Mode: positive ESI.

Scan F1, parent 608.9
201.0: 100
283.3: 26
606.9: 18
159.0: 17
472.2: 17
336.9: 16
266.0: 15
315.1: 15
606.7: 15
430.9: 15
Likely inorganic or metal-containing ion. tR 630 s.

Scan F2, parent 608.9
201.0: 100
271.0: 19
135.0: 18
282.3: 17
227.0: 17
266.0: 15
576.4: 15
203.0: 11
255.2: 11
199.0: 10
Likely inorganic or metal-containing ion. tR 624 s.

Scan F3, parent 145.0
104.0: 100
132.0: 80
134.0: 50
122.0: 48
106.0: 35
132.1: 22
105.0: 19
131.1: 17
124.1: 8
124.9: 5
Likely inorganic or metal-containing ion. tR 632 s.

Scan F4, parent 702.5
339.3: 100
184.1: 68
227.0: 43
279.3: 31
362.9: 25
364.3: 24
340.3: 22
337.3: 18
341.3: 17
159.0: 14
Ion formula probably C39H77NO7P+. Likely class: Glycerophospholipids. tR 583 s.

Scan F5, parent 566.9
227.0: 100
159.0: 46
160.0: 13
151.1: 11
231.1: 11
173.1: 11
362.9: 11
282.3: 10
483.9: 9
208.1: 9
Likely inorganic or metal-containing ion. A better scan would help confirm this. tR 592 s.

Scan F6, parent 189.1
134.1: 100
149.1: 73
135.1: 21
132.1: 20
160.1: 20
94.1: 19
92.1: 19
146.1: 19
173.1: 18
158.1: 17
Likely formula C12H16N2 ([M+H]+, ion C12H17N2+). tR 586 s.

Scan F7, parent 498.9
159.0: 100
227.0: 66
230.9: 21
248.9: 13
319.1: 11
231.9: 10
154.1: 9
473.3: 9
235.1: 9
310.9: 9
Likely inorganic or metal-containing ion. tR 629 s.

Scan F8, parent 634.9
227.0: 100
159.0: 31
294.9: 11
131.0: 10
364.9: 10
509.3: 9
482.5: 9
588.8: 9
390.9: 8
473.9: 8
Likely inorganic or metal-containing ion. A better scan would help confirm this. tR 600 s.

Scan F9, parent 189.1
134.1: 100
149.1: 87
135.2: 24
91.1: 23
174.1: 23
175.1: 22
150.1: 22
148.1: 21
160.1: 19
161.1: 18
Composition C12H17N2+; not identified further. A better scan would help confirm this. tR 580 s.

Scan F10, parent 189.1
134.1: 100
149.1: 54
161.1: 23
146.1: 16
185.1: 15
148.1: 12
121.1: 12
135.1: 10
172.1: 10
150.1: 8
Likely formula C12H16N2 ([M+H]+, ion C12H17N2+). tR 640 s.

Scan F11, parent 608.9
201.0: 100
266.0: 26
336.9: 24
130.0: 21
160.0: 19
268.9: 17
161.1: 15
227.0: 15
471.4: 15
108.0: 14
Likely inorganic or metal-containing ion. tR 612 s.

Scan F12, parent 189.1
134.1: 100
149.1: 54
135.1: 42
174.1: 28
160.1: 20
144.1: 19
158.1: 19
Likely formula C12H16N2 ([M+H]+, ion C12H17N2+). tR 567 s.

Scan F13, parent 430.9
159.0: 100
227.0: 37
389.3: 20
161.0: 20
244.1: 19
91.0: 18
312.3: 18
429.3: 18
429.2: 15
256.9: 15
Likely inorganic or metal-containing ion. tR 584 s.

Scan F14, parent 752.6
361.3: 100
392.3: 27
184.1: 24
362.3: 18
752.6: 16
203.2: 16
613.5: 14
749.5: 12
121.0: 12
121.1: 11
Ion formula probably C43H79NO7P+. A better scan would help confirm this. tR 583 s.

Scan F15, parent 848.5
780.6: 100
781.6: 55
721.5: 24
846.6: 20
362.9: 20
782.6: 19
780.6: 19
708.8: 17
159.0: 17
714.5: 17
Ion formula probably C45H80NNaO10P+. This ion alone may not settle the call. tR 579 s.

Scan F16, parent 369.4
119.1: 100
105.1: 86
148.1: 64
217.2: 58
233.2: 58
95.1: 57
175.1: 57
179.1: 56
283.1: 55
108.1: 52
Composition C27H45+; not identified further. A better scan would help confirm this. tR 636 s.

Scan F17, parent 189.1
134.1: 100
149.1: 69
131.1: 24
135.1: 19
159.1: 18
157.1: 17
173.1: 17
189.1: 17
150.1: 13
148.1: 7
Likely formula C12H16N2 ([M+H]+, ion C12H17N2+). tR 594 s.

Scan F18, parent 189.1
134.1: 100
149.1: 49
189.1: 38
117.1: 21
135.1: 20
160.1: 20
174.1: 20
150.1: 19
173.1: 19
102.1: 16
Ion formula probably C12H17N2+. A better scan would help confirm this. tR 636 s.

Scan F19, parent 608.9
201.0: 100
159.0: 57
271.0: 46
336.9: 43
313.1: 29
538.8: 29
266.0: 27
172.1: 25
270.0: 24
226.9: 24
Likely inorganic or metal-containing ion. tR 584 s.

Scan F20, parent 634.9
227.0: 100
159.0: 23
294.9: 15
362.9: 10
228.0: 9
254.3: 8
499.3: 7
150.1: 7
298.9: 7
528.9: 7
Likely inorganic or metal-containing ion. A better scan would help confirm this. tR 634 s.

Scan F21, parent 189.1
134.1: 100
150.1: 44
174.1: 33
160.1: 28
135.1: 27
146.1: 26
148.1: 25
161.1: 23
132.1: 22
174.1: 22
Composition C12H17N2+; not identified further. A better scan would help confirm this. tR 601 s.

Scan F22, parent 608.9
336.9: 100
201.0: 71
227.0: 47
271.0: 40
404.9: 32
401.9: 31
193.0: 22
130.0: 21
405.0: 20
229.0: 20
Likely inorganic or metal-containing ion. tR 628 s.

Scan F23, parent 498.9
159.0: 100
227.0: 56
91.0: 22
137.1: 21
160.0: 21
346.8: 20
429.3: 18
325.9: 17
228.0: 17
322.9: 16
Likely inorganic or metal-containing ion. tR 596 s.

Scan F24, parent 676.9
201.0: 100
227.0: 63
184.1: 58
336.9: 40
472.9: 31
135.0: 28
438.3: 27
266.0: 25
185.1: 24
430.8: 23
Likely inorganic or metal-containing ion. tR 631 s.

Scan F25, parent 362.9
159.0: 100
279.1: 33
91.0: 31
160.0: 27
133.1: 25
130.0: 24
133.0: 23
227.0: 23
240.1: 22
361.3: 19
Likely inorganic or metal-containing ion. A better scan would help confirm this. tR 629 s.

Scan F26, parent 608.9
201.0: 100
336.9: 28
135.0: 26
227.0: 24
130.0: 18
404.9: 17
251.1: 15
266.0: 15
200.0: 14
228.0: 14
Likely inorganic or metal-containing ion. tR 622 s.

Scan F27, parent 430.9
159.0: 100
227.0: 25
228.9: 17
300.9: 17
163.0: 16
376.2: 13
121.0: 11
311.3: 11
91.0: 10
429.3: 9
Likely inorganic or metal-containing ion. tR 586 s.

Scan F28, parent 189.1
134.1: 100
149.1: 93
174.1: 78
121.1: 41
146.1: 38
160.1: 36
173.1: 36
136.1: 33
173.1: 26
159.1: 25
Ion formula probably C12H17N2+. A better scan would help confirm this. tR 576 s.

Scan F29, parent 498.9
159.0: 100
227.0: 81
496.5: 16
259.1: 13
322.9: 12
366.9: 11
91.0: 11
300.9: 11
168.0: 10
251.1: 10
Likely inorganic or metal-containing ion. tR 597 s.

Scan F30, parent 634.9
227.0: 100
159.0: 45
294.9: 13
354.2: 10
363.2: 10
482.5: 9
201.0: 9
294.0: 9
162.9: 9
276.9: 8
Likely inorganic or metal-containing ion. tR 601 s.

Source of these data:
Species: Homo sapiens
Instrument: maXis
Study design: Longitudinal sputum samples from cystic fibrosis patients were profiled by untargeted LC-MS/MS to see how the sputum metabolome changes through pulmonary exacerbation, treatment and stable periods. The design also examines patient-to-patient variation, including one patient followed over several exacerbations.
Extract: ethyl acetate then methanol
Method: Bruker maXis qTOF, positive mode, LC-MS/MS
Clinical group: cystic fibrosis
Material: sputum
Project: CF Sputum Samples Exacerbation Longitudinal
